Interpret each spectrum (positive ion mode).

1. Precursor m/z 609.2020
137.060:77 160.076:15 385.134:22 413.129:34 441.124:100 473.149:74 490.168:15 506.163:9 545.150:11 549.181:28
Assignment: Tentatively COC(c1ccc(O)cc1)C1(OC)C(=O)C(=C2C(=O)C(=Cc3ccc(O)cc3)c3[nH]c4ccccc4c32)c2c1[nH]c1ccccc21 or a related isomer (C38H28N2O6, [M+H]+). Estimated probability 0.51. RT 515 s.
Peak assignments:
137.060 = C8H9O2+
160.076 = C10H10NO+
385.134 = C27H17N2O+
413.129 = C28H17N2O2+
441.124 = C29H17N2O3+
473.149 = C30H21N2O4+
490.168 = C34H22N2O2+•
545.150 = C36H21N2O4+
549.181 = C36H25N2O4+
Possible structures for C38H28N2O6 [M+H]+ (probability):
COC(c1ccc(O)cc1)C1(OC)C(=O)C(=C2C(=O)C(=Cc3ccc(O)cc3)c3[nH]c4ccccc4c32)c2c1[nH]c1ccccc21 0.30
not listed 0.70

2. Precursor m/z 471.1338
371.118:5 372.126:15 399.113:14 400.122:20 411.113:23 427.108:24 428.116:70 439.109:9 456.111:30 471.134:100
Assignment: Precursor loses C2H4O2 to 411.113. Tentative formulas, best first: C21H29O8P2+, score 0.35; C17H27O15+, score 0.22; C30H19N2O4+, score 0.20. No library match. RT 518 s.

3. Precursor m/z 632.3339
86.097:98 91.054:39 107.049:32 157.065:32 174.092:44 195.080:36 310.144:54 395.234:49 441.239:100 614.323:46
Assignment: Precursor loses H2O to 614.323. Tentative formulas, best first: C34H51NO8P+, score 0.64; C36H46N3O7+, score 0.35. The first would be C34H50NO8P as [M+H]+. Under C34H51NO8P+: fragments: 614.323 C34H49NO7P+, 441.239 C23H38O6P+, 395.234 C22H36O4P+, 310.144 C19H20NO3+, 195.080 C14H11O+, 174.092 C11H12NO+, 157.065 C11H9O+, 107.049 C7H7O+, 91.054 C7H7+, 86.097 C5H12N+. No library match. RT 472 s.

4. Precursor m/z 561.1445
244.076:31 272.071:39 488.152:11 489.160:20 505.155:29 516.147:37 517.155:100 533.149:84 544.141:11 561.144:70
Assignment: Precursor loses CO to 533.149, CO2 to 517.155. Tentative formulas, best first: C36H21N2O5+, score 0.18. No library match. RT 545 s.

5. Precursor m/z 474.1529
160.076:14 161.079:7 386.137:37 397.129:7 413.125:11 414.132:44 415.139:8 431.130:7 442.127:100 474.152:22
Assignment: Precursor loses CH4O to 442.127, C2H4O2 to 414.132. No formula scored well. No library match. RT 515 s.

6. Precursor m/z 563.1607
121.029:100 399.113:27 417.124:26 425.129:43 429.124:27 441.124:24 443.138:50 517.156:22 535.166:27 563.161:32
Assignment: Tentative composition C36H23N2O5+. Estimated probability 0.70. RT 472 s.
Peak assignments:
121.029 = C7H5O2+
399.113 = C27H15N2O2+
417.124 = C27H17N2O3+
425.129 = C29H17N2O2+
429.124 = C28H17N2O3+
441.124 = C29H17N2O3+
443.138 = C29H19N2O3+
517.156 = C35H21N2O3+
535.166 = C35H23N2O4+
563.161 = precursor

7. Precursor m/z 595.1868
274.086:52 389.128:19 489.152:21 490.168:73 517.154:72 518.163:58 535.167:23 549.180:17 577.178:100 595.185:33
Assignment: Ion C37H27N2O6+, likely [M+H]+ of C37H26N2O6; structure open. Estimated probability 0.86. RT 517 s.
Peak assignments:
274.086 = C18H12NO2+
389.128 = C26H17N2O2+
490.168 = C34H22N2O2+•
517.154 = C35H21N2O3+
535.167 = C35H23N2O4+
549.180 = C36H25N2O4+
577.178 = C37H25N2O5+
595.185 = precursor

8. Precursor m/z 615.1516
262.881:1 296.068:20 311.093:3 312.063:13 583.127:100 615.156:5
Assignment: Precursor loses CH4O to 583.127. Tentative formulas, best first: C21H31N2O19+, score 0.10. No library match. RT 545 s.

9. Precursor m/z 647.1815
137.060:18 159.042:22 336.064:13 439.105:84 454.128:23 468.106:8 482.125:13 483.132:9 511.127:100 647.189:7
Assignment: Ion C38H28N2NaO7+, likely [M+Na]+ of C38H28N2O7; structure open. This ion alone may not settle the call. Estimated probability 0.85. RT 502 s.
Peak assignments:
137.060 = C8H9O2+
159.042 = C8H8NaO2+
336.064 = C20H11NNaO3+
439.105 = C27H16N2NaO3+
482.125 = C28H20NO7+
483.132 = C29H20N2NaO4+

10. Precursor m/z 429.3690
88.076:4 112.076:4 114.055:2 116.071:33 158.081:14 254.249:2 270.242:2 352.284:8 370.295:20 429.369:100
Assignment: Tentative composition C24H49N2O4+. Estimated probability 0.69. RT 511 s.
Peak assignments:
88.076 = C4H10NO+
112.076 = C6H10NO+
114.055 = C5H8NO2+
116.071 = C5H10NO2+
158.081 = C7H12NO3+
254.249 = C16H32NO+
270.242 = C16H32NO2+
352.284 = C21H38NO3+
370.295 = C21H40NO4+
429.369 = precursor

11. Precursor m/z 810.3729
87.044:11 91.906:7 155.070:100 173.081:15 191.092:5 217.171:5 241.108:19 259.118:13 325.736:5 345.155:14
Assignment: Tentatively CC(O)CC(=O)OC(C)CC(=O)OC(C)CC(=O)OC(C)CC(=O)OC(C)CC(=O)OC(C)CC(=O)OC(C)CC(=O)OC(C)CC(=O)OC(C)CC(=O)O or a related isomer (C36H56O19, [M+NH4]+). Likely class: Carboxylic acids and derivatives. Estimated probability 0.52. RT 509 s.
Peak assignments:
87.044 = C4H7O2+
155.070 = C8H11O3+
173.081 = C8H13O4+
191.092 = C8H15O5+
241.108 = C12H17O5+
259.118 = C12H19O6+
345.155 = C16H25O8+
Possible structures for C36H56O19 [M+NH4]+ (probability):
CC(O)CC(=O)OC(C)CC(=O)OC(C)CC(=O)OC(C)CC(=O)OC(C)CC(=O)OC(C)CC(=O)OC(C)CC(=O)OC(C)CC(=O)OC(C)CC(=O)O 0.44
not listed 0.56

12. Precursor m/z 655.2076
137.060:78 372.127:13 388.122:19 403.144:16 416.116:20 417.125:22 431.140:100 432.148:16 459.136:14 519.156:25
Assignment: Tentative composition C39H31N2O8+. Estimated probability 0.57. RT 543 s.
Peak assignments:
137.060 = C8H9O2+
372.127 = C26H16N2O+•
388.122 = C26H16N2O2+•
403.144 = C27H19N2O2+
416.116 = C27H16N2O3+•
417.125 = C27H17N2O3+
431.140 = C28H19N2O3+
432.148 = C28H20N2O3+•
459.136 = C29H19N2O4+
519.156 = C31H23N2O6+

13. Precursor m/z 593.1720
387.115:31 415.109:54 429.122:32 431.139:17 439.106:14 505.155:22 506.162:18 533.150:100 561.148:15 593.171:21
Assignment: Tentative composition C37H25N2O6+. Estimated probability 0.77. RT 503 s.
Peak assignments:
415.109 = C27H15N2O3+
429.122 = C28H17N2O3+
431.139 = C28H19N2O3+
439.106 = C26H17NO6+•
505.155 = C34H21N2O3+
533.150 = C35H21N2O4+
561.148 = C36H21N2O5+
593.171 = precursor

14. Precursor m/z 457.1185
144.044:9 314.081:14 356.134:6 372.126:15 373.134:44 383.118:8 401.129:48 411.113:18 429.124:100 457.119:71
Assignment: Ion C29H17N2O4+, likely [M+H]+ of C29H16N2O4; structure open. Estimated probability 0.81. RT 526 s.
Peak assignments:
144.044 = C9H6NO+
314.081 = C20H12NO3+
372.126 = C26H16N2O+•
373.134 = C26H17N2O+
383.118 = C27H15N2O+
401.129 = C27H17N2O2+
411.113 = C28H15N2O2+
429.124 = C28H17N2O3+
457.119 = precursor

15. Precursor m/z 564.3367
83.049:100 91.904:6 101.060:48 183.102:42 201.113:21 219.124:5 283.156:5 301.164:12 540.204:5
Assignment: Small ions: 101.060 C5H9O2+, 83.049 C5H7O+. Tentative formulas, best first: C27H50NO11+, score 0.17. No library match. RT 509 s.

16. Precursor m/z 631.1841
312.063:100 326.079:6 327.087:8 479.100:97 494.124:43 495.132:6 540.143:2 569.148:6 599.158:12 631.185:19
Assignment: Ion C38H28N2NaO6+, likely [M+Na]+ of C38H28N2O6; structure open. This ion alone may not settle the call. Estimated probability 0.86. RT 518 s.
Peak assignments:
312.063 = C18H11NNaO3+
326.079 = C19H13NNaO3+
327.087 = C18H15O6+
479.100 = C29H16N2NaO4+
494.124 = C30H19N2NaO4+•
599.158 = C37H24N2NaO5+
631.185 = precursor

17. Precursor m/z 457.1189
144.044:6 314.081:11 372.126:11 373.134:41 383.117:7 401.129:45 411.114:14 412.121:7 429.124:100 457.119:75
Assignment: Ion C29H17N2O4+, likely [M+H]+ of C29H16N2O4; structure open. Estimated probability 0.81. RT 471 s.
Peak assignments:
144.044 = C9H6NO+
314.081 = C20H12NO3+
372.126 = C26H16N2O+•
373.134 = C26H17N2O+
383.117 = C27H15N2O+
401.129 = C27H17N2O2+
411.114 = C28H15N2O2+
429.124 = C28H17N2O3+
457.119 = precursor

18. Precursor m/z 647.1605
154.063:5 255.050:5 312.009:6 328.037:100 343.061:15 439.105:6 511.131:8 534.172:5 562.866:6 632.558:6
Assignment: Tentative formulas, best first: C28H32NaO16+, score 0.36. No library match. RT 512 s.

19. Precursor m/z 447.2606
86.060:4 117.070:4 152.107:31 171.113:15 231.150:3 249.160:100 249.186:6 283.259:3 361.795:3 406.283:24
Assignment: Small ions: 171.113 C8H15N2O2+, 152.107 C9H14NO+. Tentative formulas, best first: C23H35N4O5+, score 0.14. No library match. RT 549 s.

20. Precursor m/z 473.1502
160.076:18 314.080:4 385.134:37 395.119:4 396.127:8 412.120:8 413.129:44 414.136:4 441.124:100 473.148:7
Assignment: Precursor loses CH4O to 441.124, C2H4O2 to 413.129. Tentative formulas, best first: C30H21N2O4+, score 0.39. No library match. RT 478 s.

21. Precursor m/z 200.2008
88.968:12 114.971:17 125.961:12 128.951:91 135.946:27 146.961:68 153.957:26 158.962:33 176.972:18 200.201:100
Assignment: Tentative composition C12H26NO+. Much of the strong signal is not assigned to this ion. RT 536 s.

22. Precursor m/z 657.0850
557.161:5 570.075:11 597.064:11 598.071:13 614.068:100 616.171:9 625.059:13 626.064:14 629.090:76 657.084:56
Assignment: Precursor loses CO to 629.090, CH4O to 625.059, C2H4O2 to 597.064. No formula scored well. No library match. RT 536 s.

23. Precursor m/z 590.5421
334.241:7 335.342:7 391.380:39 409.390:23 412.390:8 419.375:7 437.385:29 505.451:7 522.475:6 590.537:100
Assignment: No formula scored well. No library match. RT 552 s.

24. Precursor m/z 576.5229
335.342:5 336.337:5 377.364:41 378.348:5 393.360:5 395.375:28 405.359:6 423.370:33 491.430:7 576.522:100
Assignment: No formula scored well. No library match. RT 541 s.

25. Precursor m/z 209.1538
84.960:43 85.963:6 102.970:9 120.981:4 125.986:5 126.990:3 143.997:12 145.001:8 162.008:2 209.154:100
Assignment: Tentative composition C13H21O2+. The call may need more than this one scan. RT 500 s.

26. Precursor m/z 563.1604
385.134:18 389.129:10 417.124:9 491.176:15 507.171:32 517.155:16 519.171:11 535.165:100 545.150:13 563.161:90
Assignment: Tentative composition C36H23N2O5+. Estimated probability 0.62. RT 526 s.
Peak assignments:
385.134 = C27H17N2O+
389.129 = C26H17N2O2+
417.124 = C27H17N2O3+
491.176 = C34H23N2O2+
507.171 = C34H23N2O3+
517.155 = C35H21N2O3+
519.171 = C35H23N2O3+
535.165 = C35H23N2O4+
545.150 = C36H21N2O4+
563.161 = precursor

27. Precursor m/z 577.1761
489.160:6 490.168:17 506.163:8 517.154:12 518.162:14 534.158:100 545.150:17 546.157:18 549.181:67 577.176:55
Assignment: Precursor loses CO to 549.181, CH4O to 545.150, C2H4O2 to 517.154. Tentative formulas, best first: C24H33O16+, score 0.84. The first would be C24H32O16 as [M+H]+. Under C24H33O16+: fragment formulas: 549.181 C23H33O15+, 545.150 C23H29O15+, 517.154 C22H29O14+, 489.160 C21H29O13+. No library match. RT 513 s.

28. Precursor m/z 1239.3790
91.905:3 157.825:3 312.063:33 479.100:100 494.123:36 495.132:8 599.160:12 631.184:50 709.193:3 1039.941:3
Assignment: Ion C76H56N4NaO12+, likely [2M+Na]+ of C38H28N2O6; structure open. This ion alone may not settle the call. Estimated probability 0.87. RT 516 s.
Peak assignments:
312.063 = C18H11NNaO3+

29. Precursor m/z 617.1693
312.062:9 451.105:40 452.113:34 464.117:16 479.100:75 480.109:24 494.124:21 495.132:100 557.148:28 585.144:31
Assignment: Tentative composition C37H26N2NaO6+. This scan alone may not settle the call. Estimated probability 0.73. RT 478 s.
Peak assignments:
312.062 = C18H11NNaO3+
451.105 = C28H16N2NaO3+
479.100 = C29H16N2NaO4+
494.124 = C30H19N2NaO4+•
495.132 = C30H20N2NaO4+
557.148 = C35H22N2NaO4+
585.144 = C36H22N2NaO5+

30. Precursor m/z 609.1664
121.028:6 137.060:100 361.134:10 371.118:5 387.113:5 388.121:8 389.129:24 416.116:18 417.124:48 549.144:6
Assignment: Tentative formulas, best first: C37H25N2O7+, score 0.18. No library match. RT 503 s.

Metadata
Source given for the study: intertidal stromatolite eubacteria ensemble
Acquired on: Q Exactive
Preparation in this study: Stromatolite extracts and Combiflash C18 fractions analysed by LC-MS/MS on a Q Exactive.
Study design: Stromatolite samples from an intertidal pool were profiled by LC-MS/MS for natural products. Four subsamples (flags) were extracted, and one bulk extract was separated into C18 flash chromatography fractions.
Flag: 10
Material: stromatolite
Setting: intertidal pool
Title: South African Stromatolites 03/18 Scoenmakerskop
